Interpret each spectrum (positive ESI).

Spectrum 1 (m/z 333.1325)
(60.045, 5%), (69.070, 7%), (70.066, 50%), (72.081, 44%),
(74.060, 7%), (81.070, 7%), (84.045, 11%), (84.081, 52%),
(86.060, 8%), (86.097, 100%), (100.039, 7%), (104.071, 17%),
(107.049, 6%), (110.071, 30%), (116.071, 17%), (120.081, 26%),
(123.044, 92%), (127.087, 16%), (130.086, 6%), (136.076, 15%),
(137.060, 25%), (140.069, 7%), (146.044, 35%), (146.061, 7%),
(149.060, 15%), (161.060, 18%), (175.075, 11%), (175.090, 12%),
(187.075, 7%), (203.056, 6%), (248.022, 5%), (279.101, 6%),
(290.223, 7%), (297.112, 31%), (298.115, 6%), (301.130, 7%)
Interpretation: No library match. No confident formula. Precursor loses 2 H2O to 297.112. By mass alone: 120.081 C8H10N+, 116.071 C5H10NO2+, 104.071 C4H10NO2+, 100.039 C4H6NO2+, 86.097 C5H12N+, 86.060 C4H8NO+, 84.081 C5H10N+, 84.045 C4H6NO+, 81.070 C6H9+, 74.060 C3H8NO+, 72.081 C4H10N+, 70.066 C4H8N+, 69.070 C5H9+, 60.045 C2H6NO+. Retention 119 s.

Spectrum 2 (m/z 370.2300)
(70.066, 7%) <C4H8N+>, (72.081, 4%) <C4H10N+>, (83.061, 2%) <C4H7N2+>, (84.081, 7%) <C5H10N+>,
(85.065, 1%), (86.097, 12%) <C5H12N+>, (95.060, 5%) <C5H7N2+>, (95.086, 2%) <C7H11+>,
(110.071, 49%) <C5H8N3+>, (111.075, 2%), (112.087, 5%) <C5H10N3+>, (116.071, 5%) <C5H10NO2+>,
(120.081, 2%) <C8H10N+>, (124.076, 3%) <C7H10NO+>, (129.102, 1%), (156.077, 21%) <C6H10N3O2+>,
(254.151, 2%) <C12H20N3O3+>, (282.181, 3%) <C14H24N3O3+ (loss of C4H8O2)>, (307.202, 1%), (324.192, 2%),
(324.228, 18%) <C17H30N3O3+ (loss of CH2O2)>, (325.233, 5%), (326.245, 1%), (370.234, 100%) <precursor>
Interpretation: Ion formula probably C18H32N3O5+. Retention 124 s.

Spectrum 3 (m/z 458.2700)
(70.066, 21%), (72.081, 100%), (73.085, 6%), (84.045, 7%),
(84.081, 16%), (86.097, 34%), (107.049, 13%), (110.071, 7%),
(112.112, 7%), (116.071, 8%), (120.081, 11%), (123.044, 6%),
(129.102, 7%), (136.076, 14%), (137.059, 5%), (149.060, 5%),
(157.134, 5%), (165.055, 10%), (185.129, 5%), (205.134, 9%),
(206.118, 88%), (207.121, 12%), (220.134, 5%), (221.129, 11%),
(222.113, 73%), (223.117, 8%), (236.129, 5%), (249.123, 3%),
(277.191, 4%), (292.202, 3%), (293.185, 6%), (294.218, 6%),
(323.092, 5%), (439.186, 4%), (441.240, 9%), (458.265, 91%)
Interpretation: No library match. Formula candidates: C22H40N3O5S+, score 0.16. By mass alone: 157.134 C8H17N2O+, 120.081 C8H10N+, 116.071 C5H10NO2+, 112.112 C7H14N+, 86.097 C5H12N+, 84.081 C5H10N+, 84.045 C4H6NO+, 72.081 C4H10N+, 70.066 C4H8N+. Retention 125 s.

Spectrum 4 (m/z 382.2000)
(69.070, 5%) <C5H9+>, (70.066, 59%) <C4H8N+>, (72.081, 40%) <C4H10N+>, (74.060, 6%) <C3H8NO+>,
(84.044, 7%) <C4H6NO+>, (84.081, 52%) <C5H10N+>, (86.097, 100%) <C5H12N+>, (87.055, 8%) <C3H7N2O+>,
(98.060, 6%) <C5H8NO+>, (102.055, 5%) <C4H8NO2+>, (110.071, 43%) <C5H8N3+>, (116.071, 41%) <C5H10NO2+>,
(120.081, 41%) <C8H10N+>, (129.102, 17%) <C6H13N2O+>, (130.086, 24%) <C6H12NO2+>, (133.102, 5%) <C10H13+>,
(136.076, 49%) <C8H10NO+>, (140.069, 6%), (143.118, 5%) <C7H15N2O+>, (146.060, 19%) <C9H8NO+>,
(147.113, 6%) <C6H15N2O2+>, (156.077, 9%) <C6H10N3O2+>, (159.092, 6%) <C10H11N2+>, (166.086, 5%) <C9H12NO2+>,
(178.086, 6%) <C10H12NO2+>, (183.115, 5%), (188.071, 9%) <C11H10NO2+>, (213.123, 19%) <C10H17N2O3+>,
(219.149, 6%) <C13H19N2O+>, (223.108, 41%) <C11H15N2O3+>, (224.111, 5%), (311.199, 5%),
(318.178, 5%), (336.192, 64%) <C17H26N3O4+ (loss of CH2O2)>, (337.196, 15%), (382.195, 95%) <precursor>
Interpretation: [M+H]+ of C18H27N3O6; a weak lead is Ser-Tyr-Ile, CCC(C)C(NC(=O)C(Cc1ccc(O)cc1)NC(=O)C(N)CO)C(=O)O or something close to it. Retention 118 s.

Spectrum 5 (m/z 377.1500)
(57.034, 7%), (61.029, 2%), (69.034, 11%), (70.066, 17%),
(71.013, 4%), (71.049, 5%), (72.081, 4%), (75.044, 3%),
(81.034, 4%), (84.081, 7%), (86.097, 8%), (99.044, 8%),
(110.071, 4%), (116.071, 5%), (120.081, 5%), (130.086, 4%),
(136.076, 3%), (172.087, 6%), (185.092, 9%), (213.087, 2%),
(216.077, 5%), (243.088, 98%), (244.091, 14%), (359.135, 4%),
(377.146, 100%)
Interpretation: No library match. No confident formula. By mass alone: 116.071 C5H10NO2+, 86.097 C5H12N+, 84.081 C5H10N+, 70.066 C4H8N+, 69.034 C4H5O+, 57.034 C3H5O+. Retention 120 s.

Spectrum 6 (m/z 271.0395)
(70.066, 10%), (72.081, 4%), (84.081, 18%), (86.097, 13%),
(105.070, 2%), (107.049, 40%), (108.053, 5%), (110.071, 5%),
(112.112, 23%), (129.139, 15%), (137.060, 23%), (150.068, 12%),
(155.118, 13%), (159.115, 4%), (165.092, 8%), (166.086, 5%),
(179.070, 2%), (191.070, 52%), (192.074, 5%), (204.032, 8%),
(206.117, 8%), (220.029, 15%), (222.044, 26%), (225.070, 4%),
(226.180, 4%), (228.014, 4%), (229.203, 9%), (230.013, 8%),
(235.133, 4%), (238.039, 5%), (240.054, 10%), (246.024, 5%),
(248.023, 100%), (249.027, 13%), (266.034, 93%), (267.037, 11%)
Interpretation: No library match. No confident formula. By mass alone: 70.066 C4H8N+. Retention 120 s.

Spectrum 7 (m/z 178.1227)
(58.066, 20%) <C3H8N+>, (59.073, 2%), (91.054, 10%) <C7H7+ (loss of C4H9NO)>, (119.049, 46%) <C8H7O+ (loss of C3H9N)>,
(120.053, 5%), (128.951, 2%), (134.022, 1%), (135.945, 1%),
(143.028, 2%), (145.029, 2%), (146.961, 1%), (150.055, 1%),
(178.123, 100%) <precursor>
Interpretation: Composition C11H16NO+; not identified further. A better scan would help confirm this. Retention 121 s.
Structure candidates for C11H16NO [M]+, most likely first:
  (3-formylphenyl)methyl-trimethylazanium, C[N+](C)(C)Cc1cccc(C=O)c1 (7%)
  (2-formylphenyl)methyl-trimethylazanium, C[N+](C)(C)Cc1ccccc1C=O (4%)
  not listed (89%)

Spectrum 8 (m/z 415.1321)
(60.045, 5%) <C2H6NO+>, (69.070, 6%) <C5H9+>, (70.065, 98%) <C4H8N+>, (72.081, 54%) <C4H10N+>,
(74.061, 6%) <C3H8NO+>, (84.045, 17%) <C4H6NO+>, (84.081, 58%) <C5H10N+>, (85.065, 4%) <C5H9O+>,
(86.097, 100%) <C5H12N+>, (88.039, 4%) <C3H6NO2+>, (89.060, 38%) <C4H9O2+>, (103.039, 45%) <C4H7O3+>,
(103.076, 5%) <C5H11O2+>, (109.101, 4%) <C8H13+>, (110.071, 88%) <C5H8N3+>, (116.071, 48%) <C5H10NO2+>,
(120.081, 23%) <C8H10N+>, (127.032, 6%), (129.102, 9%) <C6H13N2O+>, (130.086, 18%) <C6H12NO2+>,
(133.086, 24%) <C6H13O3+>, (136.076, 8%) <C8H10NO+>, (143.118, 7%) <C7H15N2O+>, (147.113, 7%),
(156.077, 7%) <C6H10N3O2+>, (157.134, 9%) <C8H17N2O+>, (197.129, 8%) <C10H17N2O2+>, (200.139, 5%),
(208.914, 4%), (210.991, 4%), (257.139, 8%), (275.826, 5%),
(285.134, 22%), (319.137, 6%), (371.230, 21%), (415.135, 79%) <precursor>
Interpretation: [M+Na]+ of C16H20N6O6; best candidate, uncertain: COC(=O)NC(C(=O)OC)C(O)Cc1c(C)nc2n(C)c3nc[nH]c3c(=O)n12. Likely class: Carboxylic acids and derivatives. This ion alone may not settle the call. Retention 118 s.

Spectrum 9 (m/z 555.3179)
(70.065, 10%) <C4H8N+>, (72.045, 3%), (72.081, 5%) <C4H10N+>, (84.081, 3%),
(86.096, 3%), (99.092, 3%), (100.076, 100%) <C5H10NO+>, (101.079, 5%),
(110.071, 2%), (113.071, 3%), (116.070, 4%), (155.118, 16%) <C8H15N2O+>,
(171.149, 13%) <C9H19N2O+>, (213.124, 13%) <C10H17N2O3+>, (225.091, 7%) <C15H13O2+>, (227.103, 2%),
(421.212, 8%) <C25H29N2O4+>, (438.239, 3%), (537.307, 23%) <C30H41N4O5+ (loss of H2O)>, (538.308, 8%),
(555.318, 50%) <precursor>
Interpretation: Ion formula probably C30H43N4O6+. A better scan would help confirm this. Retention 117 s.

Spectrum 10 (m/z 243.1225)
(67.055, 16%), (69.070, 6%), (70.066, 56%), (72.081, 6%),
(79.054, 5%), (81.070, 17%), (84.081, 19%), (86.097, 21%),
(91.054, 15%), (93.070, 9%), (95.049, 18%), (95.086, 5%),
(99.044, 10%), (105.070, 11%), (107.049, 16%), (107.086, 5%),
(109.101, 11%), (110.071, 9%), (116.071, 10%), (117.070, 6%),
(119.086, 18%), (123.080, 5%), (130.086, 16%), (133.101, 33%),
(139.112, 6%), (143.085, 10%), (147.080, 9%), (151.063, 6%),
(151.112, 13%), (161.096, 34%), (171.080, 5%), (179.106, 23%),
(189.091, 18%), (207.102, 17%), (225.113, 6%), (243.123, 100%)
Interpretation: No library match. No confident formula. Precursor loses 2 H2O to 207.102, 3 H2O to 189.091, CH2O2 + H2O to 179.106, C6H10O5 to 81.070. By mass alone: 133.101 C10H13+, 119.086 C9H11+, 109.101 C8H13+, 107.086 C8H11+, 105.070 C8H9+, 95.086 C7H11+, 93.070 C7H9+, 91.054 C7H7+, 86.097 C5H12N+, 84.081 C5H10N+, 81.070 C6H9+, 79.054 C6H7+, 72.081 C4H10N+, 70.066 C4H8N+, 69.070 C5H9+, 67.055 C5H7+. Retention 119 s.

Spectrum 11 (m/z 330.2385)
(55.055, 2%), (70.065, 6%) <C4H8N+>, (72.081, 100%) <C4H10N+>, (73.084, 4%),
(84.081, 17%) <C5H10N+>, (86.097, 15%) <C5H12N+>, (110.071, 3%), (116.071, 3%),
(116.107, 3%), (120.081, 3%), (128.071, 3%), (130.087, 3%),
(132.102, 3%), (149.060, 2%), (171.149, 74%) <C9H19N2O+>, (172.153, 9%),
(185.165, 4%) <C10H21N2O+>, (199.144, 31%) <C10H19N2O2+>, (200.148, 3%), (202.051, 3%),
(213.160, 2%), (231.170, 5%) <C11H23N2O3+ (loss of C5H9NO)>, (268.097, 14%), (311.208, 5%)
Interpretation: C16H32N3O4+; most likely C16H31N3O4 as [M+H]+. No structure assigned. Retention 125 s.
Structure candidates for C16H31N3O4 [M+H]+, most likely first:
  Val-Val-Leu, CC(C)CC(NC(=O)C(NC(=O)C(N)C(C)C)C(C)C)C(=O)O (29%)
  Val-Val-Ile, CCC(C)C(NC(=O)C(NC(=O)C(N)C(C)C)C(C)C)C(=O)O (18%)
  not listed (53%)

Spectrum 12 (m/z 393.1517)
(70.065, 26%) <C4H8N+>, (72.081, 12%) <C4H10N+>, (84.081, 12%) <C5H10N+>, (86.097, 33%) <C5H12N+>,
(110.071, 12%) <C5H8N3+>, (116.071, 9%) <C5H10NO2+>, (120.081, 13%) <C8H10N+>, (129.102, 4%) <C6H13N2O+>,
(130.050, 4%) <C5H8NO3+>, (130.086, 4%), (136.076, 6%) <C8H10NO+>, (149.023, 6%) <C8H5O3+>,
(150.027, 5%), (166.061, 32%) <C7H8N3O2+>, (204.088, 8%), (216.088, 100%),
(217.091, 12%), (230.103, 7%), (233.165, 4%) <C14H21N2O+>, (240.088, 31%),
(241.092, 5%), (246.099, 6%) <C11H12N5O2+>, (249.135, 4%), (251.150, 5%) <C12H19N4O2+>,
(258.098, 5%), (261.134, 4%), (268.083, 6%), (272.114, 5%),
(279.145, 8%) <C13H19N4O3+>, (300.108, 89%) <C14H14N5O3+ (loss of C2H7NO3)>, (301.111, 15%), (305.196, 4%),
(333.130, 4%), (361.125, 6%) <C15H17N6O5+ (loss of CH4O)>, (375.142, 6%) <C16H19N6O5+ (loss of H2O)>, (393.152, 26%) <precursor>
Interpretation: [M+H]+ of C16H20N6O6; best candidate, uncertain: COC(=O)NC(C(=O)OC)C(O)Cc1c(C)nc2n(C)c3nc[nH]c3c(=O)n12. Retention 118 s.
Structure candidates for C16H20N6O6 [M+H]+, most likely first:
  COC(=O)NC(C(=O)OC)C(O)Cc1c(C)nc2n(C)c3nc[nH]c3c(=O)n12 (63%)
  not listed (37%)

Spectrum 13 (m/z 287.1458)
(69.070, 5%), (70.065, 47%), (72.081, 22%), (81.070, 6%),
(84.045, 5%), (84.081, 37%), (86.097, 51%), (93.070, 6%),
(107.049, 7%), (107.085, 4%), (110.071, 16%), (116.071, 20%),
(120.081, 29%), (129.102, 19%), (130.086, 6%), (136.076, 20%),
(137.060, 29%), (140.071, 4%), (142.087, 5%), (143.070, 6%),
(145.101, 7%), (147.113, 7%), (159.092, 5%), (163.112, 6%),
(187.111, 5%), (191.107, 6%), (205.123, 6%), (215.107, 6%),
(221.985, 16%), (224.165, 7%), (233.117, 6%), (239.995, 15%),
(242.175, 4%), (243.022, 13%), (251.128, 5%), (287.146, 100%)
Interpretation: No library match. No confident formula. By mass alone: 159.092 C10H11N2+, 145.101 C11H13+, 107.085 C8H11+, 93.070 C7H9+, 86.097 C5H12N+, 84.081 C5H10N+, 84.045 C4H6NO+, 81.070 C6H9+, 72.081 C4H10N+, 70.065 C4H8N+, 69.070 C5H9+. Retention 121 s.

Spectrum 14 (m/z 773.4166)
(70.065, 15%) <C4H8N+>, (84.045, 9%) <C4H6NO+>, (86.097, 100%) <C5H12N+>, (87.100, 4%),
(101.071, 6%) <C4H9N2O+>, (129.066, 5%) <C5H9N2O2+>, (131.082, 4%) <C5H11N2O2+>, (131.118, 6%) <C6H15N2O+>,
(157.134, 5%) <C8H17N2O+>, (159.076, 5%) <C6H11N2O3+>, (171.113, 5%) <C8H15N2O2+>, (185.129, 4%),
(186.076, 5%) <C8H12NO4+>, (197.128, 6%) <C10H17N2O2+>, (198.088, 5%) <C8H12N3O3+>, (204.087, 13%),
(216.097, 3%), (225.125, 3%), (226.083, 9%), (227.067, 10%),
(227.138, 8%), (242.150, 34%) <C11H20N3O3+>, (243.110, 19%), (243.153, 4%),
(244.092, 16%) <C9H14N3O5+>, (254.150, 5%) <C12H20N3O3+>, (261.119, 11%) <C9H17N4O5+>, (269.124, 10%),
(311.171, 11%), (329.182, 5%), (372.225, 4%), (374.204, 5%),
(382.208, 15%), (400.220, 11%), (513.304, 10%), (764.964, 3%)
Interpretation: Ion formula probably C32H57N10O12+. Retention 126 s.

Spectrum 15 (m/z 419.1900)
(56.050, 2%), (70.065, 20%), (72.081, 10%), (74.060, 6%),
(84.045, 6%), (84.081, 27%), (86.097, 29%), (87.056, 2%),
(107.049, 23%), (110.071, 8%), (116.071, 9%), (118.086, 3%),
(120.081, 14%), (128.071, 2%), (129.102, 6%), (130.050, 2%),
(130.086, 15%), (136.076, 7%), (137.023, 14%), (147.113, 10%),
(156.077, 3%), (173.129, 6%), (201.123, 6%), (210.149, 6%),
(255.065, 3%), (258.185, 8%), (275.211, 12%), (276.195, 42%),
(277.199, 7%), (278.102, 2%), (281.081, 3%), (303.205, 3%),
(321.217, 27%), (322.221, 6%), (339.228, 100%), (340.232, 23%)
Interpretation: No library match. No confident formula. By mass alone: 147.113 C6H15N2O2+, 120.081 C8H10N+, 116.071 C5H10NO2+, 86.097 C5H12N+, 84.081 C5H10N+, 84.045 C4H6NO+, 74.060 C3H8NO+, 72.081 C4H10N+, 70.065 C4H8N+. Retention 119 s.

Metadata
Organism: Mus musculus
Mass spectrometer: Q Exactive
Preparation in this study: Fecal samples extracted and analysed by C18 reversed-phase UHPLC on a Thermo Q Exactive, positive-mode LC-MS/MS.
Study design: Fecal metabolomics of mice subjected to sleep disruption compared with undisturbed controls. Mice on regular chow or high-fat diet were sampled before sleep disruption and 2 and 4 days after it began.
Material: feces
Method: C18 RP UHPLC, Q Exactive, positive mode
Strain: C57BL/6N
Time: day 2 of sleep disruption
Treatment: control (no sleep disruption)
Latitude and longitude as deposited: 42.06 N, 87.67 W
Medium: regular chow diet
Study: ONR MouseStudy
